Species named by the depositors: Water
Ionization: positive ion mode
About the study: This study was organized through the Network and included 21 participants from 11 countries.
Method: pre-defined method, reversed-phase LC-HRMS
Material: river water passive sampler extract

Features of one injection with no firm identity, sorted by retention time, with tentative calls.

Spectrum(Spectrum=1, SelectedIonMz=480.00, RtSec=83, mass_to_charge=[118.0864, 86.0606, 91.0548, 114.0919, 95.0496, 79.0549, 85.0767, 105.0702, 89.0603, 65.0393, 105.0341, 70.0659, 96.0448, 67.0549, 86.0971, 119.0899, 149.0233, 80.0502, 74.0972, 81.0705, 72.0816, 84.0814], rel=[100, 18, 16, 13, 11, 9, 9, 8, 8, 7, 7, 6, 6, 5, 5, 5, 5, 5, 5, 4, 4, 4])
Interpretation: Fragments with one fitting formula: 118.0864 C5H12NO2+, 114.0919 C6H12NO+, 105.0702 C8H9+, 96.0448 C5H6NO+, 95.0496 C6H7O+. Formula: undetermined. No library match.

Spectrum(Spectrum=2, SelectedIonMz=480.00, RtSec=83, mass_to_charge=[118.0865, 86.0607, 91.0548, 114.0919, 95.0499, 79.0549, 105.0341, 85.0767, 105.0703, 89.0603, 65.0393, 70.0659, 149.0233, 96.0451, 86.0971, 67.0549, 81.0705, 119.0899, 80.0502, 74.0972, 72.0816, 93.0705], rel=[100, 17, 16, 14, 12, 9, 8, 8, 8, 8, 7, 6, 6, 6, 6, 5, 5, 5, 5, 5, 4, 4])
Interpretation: Fragments with one fitting formula: 118.0865 C5H12NO2+, 114.0919 C6H12NO+, 105.0703 C8H9+. Formula: undetermined. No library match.

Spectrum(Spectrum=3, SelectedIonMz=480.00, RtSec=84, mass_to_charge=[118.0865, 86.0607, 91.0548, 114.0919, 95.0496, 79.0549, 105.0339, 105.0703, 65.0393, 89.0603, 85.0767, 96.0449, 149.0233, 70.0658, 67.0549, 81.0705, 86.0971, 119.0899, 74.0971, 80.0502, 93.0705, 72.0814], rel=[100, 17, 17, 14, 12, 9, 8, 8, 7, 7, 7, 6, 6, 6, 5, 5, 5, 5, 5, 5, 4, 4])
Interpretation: Fragments with one fitting formula: 118.0865 C5H12NO2+, 114.0919 C6H12NO+, 105.0703 C8H9+, 96.0449 C5H6NO+, 95.0496 C6H7O+. Formula: undetermined. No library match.

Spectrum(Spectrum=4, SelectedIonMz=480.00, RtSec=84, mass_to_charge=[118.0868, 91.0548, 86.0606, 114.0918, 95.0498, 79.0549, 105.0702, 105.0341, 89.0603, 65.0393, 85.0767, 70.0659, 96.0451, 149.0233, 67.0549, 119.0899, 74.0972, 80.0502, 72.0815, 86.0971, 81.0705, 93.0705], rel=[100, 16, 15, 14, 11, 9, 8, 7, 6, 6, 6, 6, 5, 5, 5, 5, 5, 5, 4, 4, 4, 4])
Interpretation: Fragments with one fitting formula: 118.0868 C5H12NO2+, 114.0918 C6H12NO+, 105.0702 C8H9+. Formula: undetermined. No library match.

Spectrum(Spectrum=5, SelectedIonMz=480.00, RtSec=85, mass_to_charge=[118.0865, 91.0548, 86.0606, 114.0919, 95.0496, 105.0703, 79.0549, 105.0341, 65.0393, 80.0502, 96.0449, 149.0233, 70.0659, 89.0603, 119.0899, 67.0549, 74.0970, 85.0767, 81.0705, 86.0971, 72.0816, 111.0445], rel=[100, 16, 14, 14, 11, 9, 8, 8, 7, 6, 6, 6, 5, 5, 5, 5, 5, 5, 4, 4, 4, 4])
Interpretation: Fragments with one fitting formula: 118.0865 C5H12NO2+, 114.0919 C6H12NO+, 105.0703 C8H9+, 96.0449 C5H6NO+, 95.0496 C6H7O+. Formula: undetermined. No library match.

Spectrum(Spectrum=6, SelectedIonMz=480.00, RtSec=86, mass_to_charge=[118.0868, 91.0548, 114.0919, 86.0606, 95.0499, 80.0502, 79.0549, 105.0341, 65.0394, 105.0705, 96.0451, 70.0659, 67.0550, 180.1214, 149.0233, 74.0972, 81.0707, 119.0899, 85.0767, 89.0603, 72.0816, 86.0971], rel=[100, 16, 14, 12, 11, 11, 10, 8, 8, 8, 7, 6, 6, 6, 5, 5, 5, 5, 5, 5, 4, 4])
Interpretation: Fragments with one fitting formula: 118.0868 C5H12NO2+, 114.0919 C6H12NO+. Formula: undetermined. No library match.

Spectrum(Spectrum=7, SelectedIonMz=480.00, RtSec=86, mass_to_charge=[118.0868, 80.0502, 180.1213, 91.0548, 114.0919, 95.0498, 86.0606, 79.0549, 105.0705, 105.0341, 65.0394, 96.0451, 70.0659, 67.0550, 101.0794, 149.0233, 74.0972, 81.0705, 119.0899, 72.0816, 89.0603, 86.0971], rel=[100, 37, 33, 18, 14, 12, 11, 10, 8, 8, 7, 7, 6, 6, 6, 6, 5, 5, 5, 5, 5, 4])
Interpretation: Fragments with one fitting formula: 118.0868 C5H12NO2+, 114.0919 C6H12NO+. Formula: undetermined. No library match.

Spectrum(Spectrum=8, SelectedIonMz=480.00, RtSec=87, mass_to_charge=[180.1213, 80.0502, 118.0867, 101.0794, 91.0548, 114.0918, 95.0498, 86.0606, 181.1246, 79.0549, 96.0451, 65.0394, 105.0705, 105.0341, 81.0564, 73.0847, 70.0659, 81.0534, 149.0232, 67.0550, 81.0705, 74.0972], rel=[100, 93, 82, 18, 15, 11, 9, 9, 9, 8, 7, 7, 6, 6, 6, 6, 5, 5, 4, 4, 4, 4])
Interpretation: Fragments with one fitting formula: 118.0867 C5H12NO2+, 114.0918 C6H12NO+, 91.0548 C7H7+. Formula: undetermined. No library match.
